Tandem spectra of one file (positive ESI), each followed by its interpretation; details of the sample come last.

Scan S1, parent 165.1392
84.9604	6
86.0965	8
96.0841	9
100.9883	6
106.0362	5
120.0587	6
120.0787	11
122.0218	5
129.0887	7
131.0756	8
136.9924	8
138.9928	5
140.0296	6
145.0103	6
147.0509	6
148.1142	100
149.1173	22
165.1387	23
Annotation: Ion formula probably C10H17N2+. Elutes at 2.3 min.

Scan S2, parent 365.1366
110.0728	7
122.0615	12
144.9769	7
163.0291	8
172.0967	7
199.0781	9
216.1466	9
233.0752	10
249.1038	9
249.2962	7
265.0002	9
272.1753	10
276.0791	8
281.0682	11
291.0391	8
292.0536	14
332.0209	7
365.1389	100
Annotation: Ion formula probably C20H22NaO5+. This scan alone may not settle the call. Elutes at 2.3 min.

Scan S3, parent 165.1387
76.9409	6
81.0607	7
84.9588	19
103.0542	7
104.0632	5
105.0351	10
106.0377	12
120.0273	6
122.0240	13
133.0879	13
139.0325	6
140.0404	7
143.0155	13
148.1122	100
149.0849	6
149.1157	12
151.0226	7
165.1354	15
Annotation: C10H17N2+; most likely C10H16N2 as [M+H]+. No structure assigned. Confidence 0.82. Elutes at 2.3 min.
Annotated peaks: 148.1122: C10H14N+ (loss of NH3)

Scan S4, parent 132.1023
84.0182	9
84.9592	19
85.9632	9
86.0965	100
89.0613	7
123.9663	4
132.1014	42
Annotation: [M+H]+ of C6H13NO2; a weak lead is Leucine, CC(C)CC(N)C(=O)O or something close to it. Confidence 0.60. Elutes at 2.3 min.
Annotated peaks: 86.0965: C5H12N+ (loss of CH2O2) | 132.1014: precursor
Structure candidates for C6H13NO2 [M+H]+, most likely first: Leucine, CC(C)CC(N)C(=O)O (60%) | Isoleucine, CCC(C)C(N)C(=O)O (6%) | not listed (34%)

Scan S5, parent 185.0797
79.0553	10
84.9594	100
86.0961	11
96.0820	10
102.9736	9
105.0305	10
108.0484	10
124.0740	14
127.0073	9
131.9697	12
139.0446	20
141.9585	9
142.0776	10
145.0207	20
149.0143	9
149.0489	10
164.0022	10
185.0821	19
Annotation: No confident match or formula. Elutes at 2.3 min.

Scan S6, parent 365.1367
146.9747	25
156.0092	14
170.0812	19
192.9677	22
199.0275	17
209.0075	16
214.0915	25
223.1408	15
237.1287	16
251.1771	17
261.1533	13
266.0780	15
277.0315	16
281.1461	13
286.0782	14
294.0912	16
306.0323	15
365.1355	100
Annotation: Ion formula probably C20H22NaO5+. This scan alone may not settle the call. Some main peaks are unassigned, so the spectrum may be mixed. Elutes at 2.3 min.

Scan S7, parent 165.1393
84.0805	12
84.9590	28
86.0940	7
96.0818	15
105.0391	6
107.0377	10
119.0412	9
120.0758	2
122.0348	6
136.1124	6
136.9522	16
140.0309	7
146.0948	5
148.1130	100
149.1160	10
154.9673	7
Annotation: C10H17N2+; most likely C10H16N2 as [M+H]+. No structure assigned. Confidence 0.81. Elutes at 2.2 min.
Annotated peaks: 84.0805: C5H10N+ (loss of C5H7N) | 96.0818: C6H10N+ (loss of C4H7N) | 136.1124: C9H14N+ (loss of CH3N) | 148.1130: C10H14N+ (loss of NH3)
Structure candidates for C10H16N2 [M+H]+, most likely first: C1=CCC(C2CCCC=N2)NC1 (8%) | 7-ethynyl-2,3,3a,4,5,6,7,7a-octahydro-1H-indol-4-amine, C#CC1CCC(N)C2CCNC12 (4%) | 1-methyl-5,6,7,8-tetrahydro-2H-quinolin-5-amine, CN1CC=CC2=C1CCCC2N (4%) | not listed (84%)

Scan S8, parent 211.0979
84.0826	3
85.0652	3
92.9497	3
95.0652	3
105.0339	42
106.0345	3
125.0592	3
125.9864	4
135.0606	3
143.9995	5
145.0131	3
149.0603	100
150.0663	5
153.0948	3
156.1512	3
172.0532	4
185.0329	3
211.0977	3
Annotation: [M+H]+ of C11H14O4, probably 2-(2-Hydroxyethoxy)ethyl benzoate, O=C(OCCOCCO)c1ccccc1. This scan alone may not settle the call. Confidence 0.76. Elutes at 2.3 min.
Annotated peaks: 105.0339: C7H5O+ benzoyl | 149.0603: C9H9O2+ (loss of C2H6O2) | 211.0977: precursor
Structure candidates for C11H14O4 [M+H]+, most likely first: 2-(2-Hydroxyethoxy)ethyl benzoate, O=C(OCCOCCO)c1ccccc1 (76%) | not listed (24%)

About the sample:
Species: Homo sapiens
Instrument: maXis
Sample metadata: clinical group: rotavirus vaccine responder; material: stool; extract: 90% ethanol; treatment: antibiotic use: Never; cesarean delivery: No
Study: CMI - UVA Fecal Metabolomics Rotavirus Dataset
Tags: CMI, GNPS, Fecal, Metabolomics
